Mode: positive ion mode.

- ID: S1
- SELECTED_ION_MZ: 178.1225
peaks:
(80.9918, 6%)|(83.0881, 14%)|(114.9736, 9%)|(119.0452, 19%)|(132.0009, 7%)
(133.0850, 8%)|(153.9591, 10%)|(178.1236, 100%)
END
Best ion formula, uncertain: C11H16NO+. Eluted at 106 s.

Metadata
Organism or sample type: Homo sapiens
Acquired on: maXis
Study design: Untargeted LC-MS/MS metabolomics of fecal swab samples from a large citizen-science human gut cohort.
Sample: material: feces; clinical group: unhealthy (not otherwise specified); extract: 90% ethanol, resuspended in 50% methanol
Title: AmericanGut3K dataset
Accession: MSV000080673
